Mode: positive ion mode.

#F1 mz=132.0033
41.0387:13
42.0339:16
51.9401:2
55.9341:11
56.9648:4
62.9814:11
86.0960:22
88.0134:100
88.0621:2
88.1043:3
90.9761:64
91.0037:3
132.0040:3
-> Probably not a sample metabolite as such: salt cluster ion, C3H4NO2Na2+. A better scan would help confirm this. Retention 189 s.

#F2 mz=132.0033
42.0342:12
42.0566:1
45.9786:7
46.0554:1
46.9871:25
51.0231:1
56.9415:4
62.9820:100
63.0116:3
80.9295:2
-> Likely inorganic or metal-containing ion. Retention 190 s.

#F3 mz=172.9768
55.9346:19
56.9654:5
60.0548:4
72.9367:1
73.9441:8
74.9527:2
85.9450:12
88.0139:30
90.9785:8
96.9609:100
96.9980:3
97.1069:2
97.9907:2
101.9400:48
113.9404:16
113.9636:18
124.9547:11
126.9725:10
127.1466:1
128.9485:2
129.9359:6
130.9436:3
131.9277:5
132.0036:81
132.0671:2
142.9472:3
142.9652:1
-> Likely inorganic or metal-containing ion. Retention 190 s.

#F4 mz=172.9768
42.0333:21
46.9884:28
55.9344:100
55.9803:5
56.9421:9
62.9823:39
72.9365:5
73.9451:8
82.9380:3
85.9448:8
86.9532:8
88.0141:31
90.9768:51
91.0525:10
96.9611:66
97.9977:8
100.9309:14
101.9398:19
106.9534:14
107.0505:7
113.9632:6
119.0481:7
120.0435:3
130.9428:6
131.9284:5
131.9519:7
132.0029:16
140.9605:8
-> Likely inorganic or metal-containing ion. Retention 190 s.

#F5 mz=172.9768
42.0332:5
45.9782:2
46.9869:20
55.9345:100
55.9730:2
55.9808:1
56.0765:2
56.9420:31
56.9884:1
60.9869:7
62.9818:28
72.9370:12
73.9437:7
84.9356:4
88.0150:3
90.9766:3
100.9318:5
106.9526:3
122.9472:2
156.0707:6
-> Likely inorganic or metal-containing ion. Retention 190 s.

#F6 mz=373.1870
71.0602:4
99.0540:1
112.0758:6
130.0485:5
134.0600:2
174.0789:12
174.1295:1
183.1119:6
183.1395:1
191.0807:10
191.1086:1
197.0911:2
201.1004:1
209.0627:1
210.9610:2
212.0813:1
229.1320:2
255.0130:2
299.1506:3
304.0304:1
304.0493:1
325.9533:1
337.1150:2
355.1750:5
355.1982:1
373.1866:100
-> Tentative composition C19H25N4O4+. Retention 191 s.
Annotated peaks: 71.0602 C3H7N2+; 112.0758 C6H10NO+; 134.0600 C8H8NO+; 174.0789 C10H10N2O+•; 183.1119 C9H15N2O2+; 191.0807 C10H11N2O2+; 197.0911 C9H13N2O3+; 212.0813 C12H10N3O+; 229.1320 C14H17N2O+; 299.1506 C16H19N4O2+ (C3H6O2 lost); 355.1750 C19H23N4O3+ (H2O lost); 373.1866 precursor

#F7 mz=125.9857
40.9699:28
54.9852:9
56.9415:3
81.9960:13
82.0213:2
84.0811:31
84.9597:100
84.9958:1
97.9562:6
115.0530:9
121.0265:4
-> Likely inorganic or metal-containing ion. A better scan would help confirm this. Retention 191 s.

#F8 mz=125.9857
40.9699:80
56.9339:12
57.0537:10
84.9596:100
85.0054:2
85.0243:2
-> Likely inorganic or metal-containing ion. Retention 191 s.

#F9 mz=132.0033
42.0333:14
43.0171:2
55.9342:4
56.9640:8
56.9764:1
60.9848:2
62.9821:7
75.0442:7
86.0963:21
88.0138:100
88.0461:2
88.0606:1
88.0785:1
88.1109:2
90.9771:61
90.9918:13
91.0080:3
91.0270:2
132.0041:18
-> Probably not a sample metabolite as such: salt cluster ion, C3H4NO2Na2+. A better scan would help confirm this. Retention 191 s.

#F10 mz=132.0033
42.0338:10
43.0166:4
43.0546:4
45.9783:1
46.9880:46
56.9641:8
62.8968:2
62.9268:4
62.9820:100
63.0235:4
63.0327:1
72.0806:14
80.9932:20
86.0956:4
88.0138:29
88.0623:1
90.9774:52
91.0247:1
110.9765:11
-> Likely inorganic or metal-containing ion. Retention 191 s.

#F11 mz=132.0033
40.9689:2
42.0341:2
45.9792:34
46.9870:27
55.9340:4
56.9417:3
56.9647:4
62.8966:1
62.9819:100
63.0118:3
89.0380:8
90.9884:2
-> Likely inorganic or metal-containing ion. Retention 192 s.

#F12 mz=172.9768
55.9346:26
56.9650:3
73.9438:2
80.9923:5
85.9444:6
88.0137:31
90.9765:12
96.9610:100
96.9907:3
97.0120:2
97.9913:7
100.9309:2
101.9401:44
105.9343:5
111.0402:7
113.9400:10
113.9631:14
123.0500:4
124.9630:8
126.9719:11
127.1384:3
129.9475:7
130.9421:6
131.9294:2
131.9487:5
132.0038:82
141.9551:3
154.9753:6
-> Likely inorganic or metal-containing ion. Retention 192 s.

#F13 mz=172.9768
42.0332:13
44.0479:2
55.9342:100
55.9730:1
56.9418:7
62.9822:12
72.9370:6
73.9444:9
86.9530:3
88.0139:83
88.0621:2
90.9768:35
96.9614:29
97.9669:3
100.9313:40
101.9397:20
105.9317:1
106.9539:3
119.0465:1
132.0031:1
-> Likely inorganic or metal-containing ion. Retention 192 s.

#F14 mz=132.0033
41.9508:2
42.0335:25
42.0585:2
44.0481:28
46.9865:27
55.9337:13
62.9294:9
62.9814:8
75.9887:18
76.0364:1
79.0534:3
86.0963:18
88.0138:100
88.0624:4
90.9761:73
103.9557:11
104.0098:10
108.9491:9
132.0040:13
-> Probably not a sample metabolite as such: salt cluster ion, C3H4NO2Na2+. A better scan would help confirm this. Retention 192 s.

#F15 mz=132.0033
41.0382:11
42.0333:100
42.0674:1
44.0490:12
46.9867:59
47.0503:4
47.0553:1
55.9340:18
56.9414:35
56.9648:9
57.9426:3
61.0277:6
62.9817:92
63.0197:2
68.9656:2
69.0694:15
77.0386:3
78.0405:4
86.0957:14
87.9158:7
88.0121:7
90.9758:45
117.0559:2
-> Likely inorganic or metal-containing ion. Retention 193 s.

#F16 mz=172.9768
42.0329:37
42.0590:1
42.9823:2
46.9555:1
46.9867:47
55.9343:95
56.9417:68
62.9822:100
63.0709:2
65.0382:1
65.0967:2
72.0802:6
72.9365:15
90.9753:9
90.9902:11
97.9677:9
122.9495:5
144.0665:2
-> Likely inorganic or metal-containing ion. Retention 193 s.

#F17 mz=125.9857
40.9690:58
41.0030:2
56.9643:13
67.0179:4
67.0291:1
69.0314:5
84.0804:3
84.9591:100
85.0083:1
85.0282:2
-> Likely inorganic or metal-containing ion. Retention 195 s.

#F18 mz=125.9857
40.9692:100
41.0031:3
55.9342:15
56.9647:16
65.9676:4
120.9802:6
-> Likely inorganic or metal-containing ion. Retention 195 s.

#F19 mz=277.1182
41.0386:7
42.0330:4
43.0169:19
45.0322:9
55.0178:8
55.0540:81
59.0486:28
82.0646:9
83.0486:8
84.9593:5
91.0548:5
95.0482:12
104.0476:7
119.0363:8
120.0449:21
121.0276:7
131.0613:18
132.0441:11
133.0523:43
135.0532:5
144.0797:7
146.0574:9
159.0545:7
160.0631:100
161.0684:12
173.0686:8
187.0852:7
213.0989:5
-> Tentative composition C14H17N2O4+. Retention 195 s.
Annotated peaks: 41.0386 C3H5+; 42.0330 C2H4N+; 43.0169 C2H3O+; 55.0178 C3H3O+; 55.0540 C4H7+; 59.0486 C3H7O+; 82.0646 C5H8N+; 83.0486 C5H7O+; 91.0548 C7H7+; 95.0482 C6H7O+; 120.0449 C7H6NO+; 121.0276 C7H5O2+; 132.0441 C8H6NO+; 133.0523 C8H7NO+•; 144.0797 C10H10N+; 159.0545 C9H7N2O+; 160.0631 C9H8N2O+•; 187.0852 C11H11N2O+ (C3H6O3 lost)

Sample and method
Species: Aspergillus section Flavi
MS platform: Agilent Quadrupole Time-of-Flight LC/MS
Preparation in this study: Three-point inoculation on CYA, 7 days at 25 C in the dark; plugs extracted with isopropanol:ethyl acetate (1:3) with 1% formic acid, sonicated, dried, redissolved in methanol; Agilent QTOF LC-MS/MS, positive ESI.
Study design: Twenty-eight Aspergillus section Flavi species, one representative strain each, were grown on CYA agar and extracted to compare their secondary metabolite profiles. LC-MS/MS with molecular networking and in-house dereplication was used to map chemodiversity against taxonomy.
Time: 7 days
Material: agar culture plugs
Medium: Czapek yeast agar (CYA)
Extract: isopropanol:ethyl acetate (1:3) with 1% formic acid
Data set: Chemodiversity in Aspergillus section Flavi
